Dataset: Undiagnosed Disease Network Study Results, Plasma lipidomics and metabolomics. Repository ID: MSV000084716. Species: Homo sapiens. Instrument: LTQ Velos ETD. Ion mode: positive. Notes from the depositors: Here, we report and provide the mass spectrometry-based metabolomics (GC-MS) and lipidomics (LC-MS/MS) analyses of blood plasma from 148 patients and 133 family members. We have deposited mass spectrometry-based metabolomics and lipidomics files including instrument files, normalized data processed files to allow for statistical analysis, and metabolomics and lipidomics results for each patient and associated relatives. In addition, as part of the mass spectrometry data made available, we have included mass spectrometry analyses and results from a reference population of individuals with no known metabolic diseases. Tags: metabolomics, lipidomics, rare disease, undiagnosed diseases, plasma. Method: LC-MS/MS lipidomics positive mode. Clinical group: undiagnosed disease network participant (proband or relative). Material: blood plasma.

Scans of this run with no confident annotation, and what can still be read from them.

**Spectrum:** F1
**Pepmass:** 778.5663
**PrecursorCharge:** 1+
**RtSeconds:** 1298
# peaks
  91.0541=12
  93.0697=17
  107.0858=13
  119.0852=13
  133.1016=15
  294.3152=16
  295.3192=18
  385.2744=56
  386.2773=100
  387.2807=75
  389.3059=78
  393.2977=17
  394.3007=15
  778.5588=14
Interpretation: By mass alone: 133.1016 C10H13+, 119.0852 C9H11+, 107.0858 C8H11+, 93.0697 C7H9+, 91.0541 C7H7+. No formula scored well. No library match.

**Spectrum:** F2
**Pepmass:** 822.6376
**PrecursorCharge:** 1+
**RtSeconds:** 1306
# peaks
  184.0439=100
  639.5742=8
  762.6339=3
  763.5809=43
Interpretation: Tentative composition C48H89NO7P+. A better scan would help confirm this.

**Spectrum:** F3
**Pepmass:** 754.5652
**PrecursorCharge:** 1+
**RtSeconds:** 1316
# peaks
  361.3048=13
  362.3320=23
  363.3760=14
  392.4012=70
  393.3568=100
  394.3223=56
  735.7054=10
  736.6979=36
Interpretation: Tentative composition C43H79NO7P+. The selected precursor is its M+2 isotope peak.

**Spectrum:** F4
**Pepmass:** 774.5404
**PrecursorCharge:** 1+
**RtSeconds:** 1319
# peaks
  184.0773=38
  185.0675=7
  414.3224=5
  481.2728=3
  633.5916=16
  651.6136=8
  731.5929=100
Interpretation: Tentative composition C43H78NNaO7P+. A better scan would help confirm this. Some main peaks are unassigned, so the spectrum may be mixed.

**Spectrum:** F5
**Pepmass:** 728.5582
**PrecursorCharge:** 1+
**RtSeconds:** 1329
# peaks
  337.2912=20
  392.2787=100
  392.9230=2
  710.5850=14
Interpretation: Tentative composition C41H79NO7P+. Class: Glycerophospholipids. A better scan would help confirm this.
Fragment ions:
- 392.2787 = C23H38NO4+

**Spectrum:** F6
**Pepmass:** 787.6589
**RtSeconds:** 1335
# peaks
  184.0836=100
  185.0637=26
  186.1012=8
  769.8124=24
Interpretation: Tentatively the lipid SM 40:2;O2 (C45H89N2O6P, [M+H]+). The selected precursor is its M+2 isotope peak.

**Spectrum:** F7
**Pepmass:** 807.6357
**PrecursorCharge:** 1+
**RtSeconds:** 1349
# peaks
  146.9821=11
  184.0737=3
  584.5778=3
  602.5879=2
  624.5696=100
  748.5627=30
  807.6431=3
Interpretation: Tentatively the lipid SM 40:2;O2 (C45H89N2O6P, [M+Na]+).
Fragment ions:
- 146.9821 = C2H5NaO4P+
- 748.5627 = C42H80NNaO6P+
- 807.6431 = C45H89N2NaO6P+ (precursor)

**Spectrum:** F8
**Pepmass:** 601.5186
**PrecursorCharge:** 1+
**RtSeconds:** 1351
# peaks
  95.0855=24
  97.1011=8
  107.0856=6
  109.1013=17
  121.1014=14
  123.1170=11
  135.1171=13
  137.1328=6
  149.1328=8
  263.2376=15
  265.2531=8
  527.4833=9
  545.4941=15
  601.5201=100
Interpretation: Tentative composition C39H69O4+.
Fragment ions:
- 95.0855 = C7H11+
- 97.1011 = C7H13+
- 107.0856 = C8H11+
- 109.1013 = C8H13+
- 121.1014 = C9H13+
- 123.1170 = C9H15+
- 135.1171 = C10H15+
- 137.1328 = C10H17+
- 149.1328 = C11H17+
- 263.2376 = C18H31O+
- 265.2531 = C18H33O+
- 527.4833 = C36H63O2+
- 545.4941 = C36H65O3+
- 601.5201 = C39H69O4+ (precursor)
